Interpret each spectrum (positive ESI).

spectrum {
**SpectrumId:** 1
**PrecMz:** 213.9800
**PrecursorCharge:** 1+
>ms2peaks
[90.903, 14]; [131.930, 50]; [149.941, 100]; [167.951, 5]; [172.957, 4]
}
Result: Reads as inorganic or metal-containing ion. (p = 0.80). RT = 9.0 min

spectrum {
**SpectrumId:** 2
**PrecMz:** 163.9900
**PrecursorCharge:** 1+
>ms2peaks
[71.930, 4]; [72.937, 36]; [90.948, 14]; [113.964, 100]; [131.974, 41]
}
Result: Reads as inorganic or metal-containing ion. (p = 0.80). RT = 11.9 min

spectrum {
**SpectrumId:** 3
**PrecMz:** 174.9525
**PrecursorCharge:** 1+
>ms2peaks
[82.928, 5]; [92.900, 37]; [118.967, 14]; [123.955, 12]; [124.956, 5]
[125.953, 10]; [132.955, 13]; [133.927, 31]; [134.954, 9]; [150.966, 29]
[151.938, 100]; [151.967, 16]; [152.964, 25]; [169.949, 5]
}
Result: Reads as inorganic or metal-containing ion. (p = 0.80). RT = 12.0 min

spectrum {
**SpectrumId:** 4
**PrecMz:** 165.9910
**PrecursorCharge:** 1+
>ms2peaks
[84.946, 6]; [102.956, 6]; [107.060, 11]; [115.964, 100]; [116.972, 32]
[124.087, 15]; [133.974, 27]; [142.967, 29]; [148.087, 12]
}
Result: Reads as inorganic or metal-containing ion. (p = 0.80). RT = 11.9 min

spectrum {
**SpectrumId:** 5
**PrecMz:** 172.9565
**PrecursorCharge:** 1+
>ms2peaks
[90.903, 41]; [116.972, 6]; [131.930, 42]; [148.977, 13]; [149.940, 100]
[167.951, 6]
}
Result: Reads as inorganic or metal-containing ion. (p = 0.80). RT = 8.8 min

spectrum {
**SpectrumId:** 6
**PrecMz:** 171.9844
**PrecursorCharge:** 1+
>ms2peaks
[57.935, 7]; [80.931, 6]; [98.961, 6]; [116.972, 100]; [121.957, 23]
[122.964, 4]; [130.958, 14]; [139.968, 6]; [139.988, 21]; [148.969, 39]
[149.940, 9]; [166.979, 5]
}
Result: Reads as inorganic or metal-containing ion. (p = 0.65). RT = 11.9 min

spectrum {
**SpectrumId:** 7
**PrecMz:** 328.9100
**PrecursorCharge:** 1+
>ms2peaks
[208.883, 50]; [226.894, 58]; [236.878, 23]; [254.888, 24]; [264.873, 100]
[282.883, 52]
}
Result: Reads as inorganic or metal-containing ion. (p = 0.80). RT = 12.0 min

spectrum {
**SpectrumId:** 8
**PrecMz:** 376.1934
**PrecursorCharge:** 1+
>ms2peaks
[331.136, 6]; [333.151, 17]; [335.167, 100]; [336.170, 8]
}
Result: Ranked ion formulas (unconfirmed): C21H30NO3S+ (score 0.63, explains 75%). Top candidate: [M+H]+ of C21H29NO3S. If C21H30NO3S+: main product ions: 335.167 C19H27O3S+, 333.151 C19H25O3S+, 331.136 C19H23O3S+. RT = 7.9 min

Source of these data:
Source: Mus musculus
Acquired on: Q Exactive
Sample metadata: method: C18 reverse phase, positive mode, Q Exactive; strain: C57BL/6N; social defeat: no (home cage control); setting: chronic disruption of rhythms; latitude and longitude as deposited: 40.10 N, 107.25 W; time: day 64; material: blood plasma; treatment: heat-killed Mycobacterium vaccae immunization
Study: ONR Primary - plasma
Repository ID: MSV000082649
